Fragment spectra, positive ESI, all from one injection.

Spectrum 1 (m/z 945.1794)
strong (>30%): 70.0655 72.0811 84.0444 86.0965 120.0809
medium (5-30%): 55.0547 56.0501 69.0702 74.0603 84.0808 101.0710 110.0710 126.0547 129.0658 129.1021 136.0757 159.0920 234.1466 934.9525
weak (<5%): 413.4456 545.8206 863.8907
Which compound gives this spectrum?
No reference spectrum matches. Formula: undetermined. Fragments with one fitting formula: 120.0809 C8H10N+, 86.0965 C5H12N+, 70.0655 C4H8N+. Possible markers: 120.0809 (phenylalanine immonium), 86.0965 (leucine or isoleucine immonium), 70.0655 (proline immonium). tR 327 s.

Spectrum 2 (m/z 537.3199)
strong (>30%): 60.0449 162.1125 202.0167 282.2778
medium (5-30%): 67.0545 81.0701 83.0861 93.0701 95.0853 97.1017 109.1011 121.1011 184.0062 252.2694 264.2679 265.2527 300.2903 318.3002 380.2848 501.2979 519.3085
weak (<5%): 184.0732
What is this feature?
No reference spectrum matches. Formula: undetermined. Neutral losses: H2O to 519.3085, 2 H2O to 501.2979. Fragments with one fitting formula: 162.1125 C7H16NO3+, 95.0853 C7H11+, 60.0449 C2H6NO+. tR 330 s.

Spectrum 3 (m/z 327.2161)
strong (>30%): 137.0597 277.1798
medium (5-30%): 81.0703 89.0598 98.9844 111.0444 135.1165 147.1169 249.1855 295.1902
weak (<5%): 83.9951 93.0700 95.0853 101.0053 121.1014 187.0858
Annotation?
Peaks explained: 295.1902 C17H27O4+, 277.1798 C17H25O3+, 147.1169 C11H15+, 137.0597 C8H9O2+, 111.0444 C6H7O2+, 81.0703 C6H9+. Likely formula C18H30O5 ([M+H]+, ion C18H31O5+). tR 348 s.

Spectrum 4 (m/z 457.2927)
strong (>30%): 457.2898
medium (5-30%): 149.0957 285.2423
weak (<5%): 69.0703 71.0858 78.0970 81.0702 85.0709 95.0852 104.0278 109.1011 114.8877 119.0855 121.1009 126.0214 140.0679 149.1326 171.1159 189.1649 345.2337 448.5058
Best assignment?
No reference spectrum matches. Formula: undetermined. Fragments with one fitting formula: 119.0855 C9H11+, 95.0852 C7H11+, 81.0702 C6H9+. tR 349 s.

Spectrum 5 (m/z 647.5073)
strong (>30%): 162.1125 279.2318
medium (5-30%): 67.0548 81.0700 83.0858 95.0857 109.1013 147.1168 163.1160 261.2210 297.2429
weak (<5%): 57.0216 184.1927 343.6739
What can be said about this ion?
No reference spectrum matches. Formula: undetermined. Fragments with one fitting formula: 162.1125 C7H16NO3+, 95.0857 C7H11+, 81.0700 C6H9+. tR 350 s.

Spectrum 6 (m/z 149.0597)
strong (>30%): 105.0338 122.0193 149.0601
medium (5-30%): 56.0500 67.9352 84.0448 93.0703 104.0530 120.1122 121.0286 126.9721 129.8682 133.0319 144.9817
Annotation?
Fragment formulas: 121.0286 C7H5O2+, 105.0338 C7H5O+, 93.0703 C7H9+. Likely formula C9H8O2 ([M+H]+, ion C9H9O2+). tR 351 s.

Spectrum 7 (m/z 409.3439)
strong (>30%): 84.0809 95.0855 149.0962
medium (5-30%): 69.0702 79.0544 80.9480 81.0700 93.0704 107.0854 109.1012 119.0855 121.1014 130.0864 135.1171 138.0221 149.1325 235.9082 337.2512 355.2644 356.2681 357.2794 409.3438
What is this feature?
Fragment formulas: 149.0962 C10H13O+, 95.0855 C7H11+, 84.0809 C5H10N+. Tentatively the lipid FA 18:2 amide of lysine (C24H44N2O3, [M+H]+). tR 353 s.

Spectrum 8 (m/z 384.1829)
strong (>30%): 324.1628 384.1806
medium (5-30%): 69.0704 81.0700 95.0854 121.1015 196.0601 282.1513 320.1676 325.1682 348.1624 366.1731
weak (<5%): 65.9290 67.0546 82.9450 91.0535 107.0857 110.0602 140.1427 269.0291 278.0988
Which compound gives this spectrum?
Peaks explained: 366.1731 C19H28NO4S+, 324.1628 C17H26NO3S+, 282.1513 C15H24NO2S+. Tentative composition C19H30NO5S+. tR 358 s.
Possible structures for C19H29NO5S [M+H]+ (probability): CC1=CC(=O)OC2CC(CCCCCCC1)OC(O)(C1CSC(=O)N1)C2 (0.17); none of these (0.83)

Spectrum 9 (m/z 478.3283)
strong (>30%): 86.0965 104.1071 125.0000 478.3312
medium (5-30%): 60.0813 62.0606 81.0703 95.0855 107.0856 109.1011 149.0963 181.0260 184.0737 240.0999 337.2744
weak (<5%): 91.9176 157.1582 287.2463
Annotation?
Main product ions: 125.0000 C2H6O4P+, 104.1071 C5H14NO+, 86.0965 C5H12N+. Likely formula C24H48NO6P ([M+H]+, ion C24H49NO6P+). Class: Glycerophospholipids. tR 359 s.

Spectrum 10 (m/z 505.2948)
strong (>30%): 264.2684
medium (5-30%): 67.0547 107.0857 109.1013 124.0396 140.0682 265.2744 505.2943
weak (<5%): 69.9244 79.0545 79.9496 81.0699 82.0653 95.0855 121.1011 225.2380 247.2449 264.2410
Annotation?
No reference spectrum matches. Formula: undetermined. Fragments with one fitting formula: 124.0396 C6H6NO2+, 107.0857 C8H11+, 67.0547 C5H7+. tR 360 s.

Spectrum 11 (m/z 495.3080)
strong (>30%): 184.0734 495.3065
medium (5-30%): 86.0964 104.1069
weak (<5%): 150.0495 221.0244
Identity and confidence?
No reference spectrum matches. Formula: undetermined. Fragments with one fitting formula: 104.1069 C5H14NO+, 86.0964 C5H12N+. Possible markers: 104.1069 (choline). tR 365 s.

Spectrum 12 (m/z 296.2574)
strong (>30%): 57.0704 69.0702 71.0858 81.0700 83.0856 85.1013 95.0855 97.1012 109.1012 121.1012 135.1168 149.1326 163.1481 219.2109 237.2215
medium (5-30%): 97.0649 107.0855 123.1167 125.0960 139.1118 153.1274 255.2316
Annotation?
Fragment formulas: 237.2215 C16H29O+, 219.2109 C16H27+, 83.0856 C6H11+, 57.0704 C4H9+. Tentative composition C18H34NO2+. tR 372 s.

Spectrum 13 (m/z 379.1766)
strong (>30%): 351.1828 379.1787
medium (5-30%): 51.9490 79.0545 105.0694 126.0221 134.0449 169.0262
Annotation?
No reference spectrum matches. Formula: undetermined. Neutral losses: CO to 351.1828. Fragments with one fitting formula: 105.0694 C8H9+, 79.0545 C6H7+. tR 373 s.

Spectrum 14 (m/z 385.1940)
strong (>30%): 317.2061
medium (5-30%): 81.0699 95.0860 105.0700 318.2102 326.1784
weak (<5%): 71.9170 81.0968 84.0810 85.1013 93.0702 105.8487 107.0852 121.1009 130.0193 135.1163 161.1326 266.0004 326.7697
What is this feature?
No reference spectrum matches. Formula candidates: C22H29N2O2S+ (score 0.55, explains 76%). Top candidate: [M+H]+ of C22H28N2O2S. Under C22H29N2O2S+: fragment formulas: 105.0700 C8H9+, 95.0860 C7H11+. tR 373 s.

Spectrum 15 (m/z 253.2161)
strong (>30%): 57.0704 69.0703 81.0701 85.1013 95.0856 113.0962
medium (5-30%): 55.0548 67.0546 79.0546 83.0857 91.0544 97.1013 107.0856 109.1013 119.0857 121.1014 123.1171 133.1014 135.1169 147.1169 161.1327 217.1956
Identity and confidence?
Assigned ions: 113.0962 C7H13O+, 95.0856 C7H11+, 85.1013 C6H13+, 69.0703 C5H9+. Tentatively 10-keto palmitic acid, CCCCCCC(=O)CCCCCCCCC(=O)O (C16H30O3, [M+H-H2O]+). Class: Fatty Acyls. tR 384 s.
Possible structures for C16H30O3 [M+H-H2O]+ (probability): 10-keto palmitic acid, CCCCCCC(=O)CCCCCCCCC(=O)O (0.58); none of these (0.42)

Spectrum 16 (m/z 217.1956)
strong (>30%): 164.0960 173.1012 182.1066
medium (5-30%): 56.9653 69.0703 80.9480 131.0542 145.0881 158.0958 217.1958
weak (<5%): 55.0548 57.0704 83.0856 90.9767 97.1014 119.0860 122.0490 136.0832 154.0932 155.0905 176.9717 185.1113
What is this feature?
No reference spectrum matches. Formula: undetermined. Fragments with one fitting formula: 69.0703 C5H9+. tR 385 s.

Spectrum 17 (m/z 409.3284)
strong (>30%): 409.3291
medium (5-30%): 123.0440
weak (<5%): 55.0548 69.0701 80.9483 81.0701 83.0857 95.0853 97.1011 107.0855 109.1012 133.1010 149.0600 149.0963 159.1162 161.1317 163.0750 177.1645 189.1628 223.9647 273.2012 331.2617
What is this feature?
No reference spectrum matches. Formula candidates: C23H46NaO4+ (score 0.09, explains 80%). Fragments with one fitting formula: 123.0440 C7H7O2+, 81.0701 C6H9+, 69.0701 C5H9+. tR 395 s.

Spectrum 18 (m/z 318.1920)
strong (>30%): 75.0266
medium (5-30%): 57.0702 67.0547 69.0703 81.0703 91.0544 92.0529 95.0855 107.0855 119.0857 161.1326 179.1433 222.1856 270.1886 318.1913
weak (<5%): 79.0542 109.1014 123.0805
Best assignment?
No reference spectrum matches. Formula candidates: C16H32NOS2+ (score 0.87, explains 100%). Top candidate: [M+H]+ of C16H31NOS2. Under C16H32NOS2+: fragments: 179.1433 C12H19O+, 161.1326 C12H17+, 95.0855 C7H11+, 75.0266 C3H7S+. Neutral losses: CH4S to 270.1886. tR 396 s.

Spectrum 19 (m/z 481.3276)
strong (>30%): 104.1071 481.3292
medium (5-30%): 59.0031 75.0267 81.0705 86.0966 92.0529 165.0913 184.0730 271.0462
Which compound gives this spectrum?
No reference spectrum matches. Formula: undetermined. Fragments with one fitting formula: 104.1071 C5H14NO+, 86.0966 C5H12N+, 81.0705 C6H9+. Possible markers: 104.1071 (choline). tR 398 s.

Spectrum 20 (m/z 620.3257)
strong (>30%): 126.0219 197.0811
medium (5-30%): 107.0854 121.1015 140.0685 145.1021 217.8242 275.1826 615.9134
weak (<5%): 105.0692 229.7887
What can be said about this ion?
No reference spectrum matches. Formula: undetermined. Fragments with one fitting formula: 121.1015 C9H13+, 107.0854 C8H11+. tR 398 s.

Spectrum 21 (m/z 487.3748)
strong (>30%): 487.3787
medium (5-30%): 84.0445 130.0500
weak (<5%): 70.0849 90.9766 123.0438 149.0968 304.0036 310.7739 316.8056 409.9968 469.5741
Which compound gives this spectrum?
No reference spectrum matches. Formula: undetermined. Fragments with one fitting formula: 149.0968 C10H13O+, 130.0500 C5H8NO3+, 84.0445 C4H6NO+. Possible markers: 84.0445 (glutamate or glutamine fragment). tR 399 s.

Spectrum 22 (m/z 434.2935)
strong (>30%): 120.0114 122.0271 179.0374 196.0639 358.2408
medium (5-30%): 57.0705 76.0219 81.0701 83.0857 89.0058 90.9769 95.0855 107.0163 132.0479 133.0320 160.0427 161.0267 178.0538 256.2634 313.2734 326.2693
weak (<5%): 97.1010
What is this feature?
Peaks explained: 358.2408 C19H36NO3S+, 196.0639 C6H14NO4S+, 179.0374 C6H11O4S+, 120.0114 C3H6NO2S+. [M+H]+ of C22H43NO5S; a weak lead is CCCCCCCCCCCCCCCC(=O)NC(CSCC(O)CO)C(=O)O or something close to it. Class: Carboxylic acids and derivatives. tR 403 s.
Possible structures for C22H43NO5S [M+H]+ (probability): CCCCCCCCCCCCCCCC(=O)NC(CSCC(O)CO)C(=O)O (0.51); CCCCCCCCCCCCCCCC(=O)NC(CSC(CO)CO)C(=O)O (0.09); none of these (0.40)
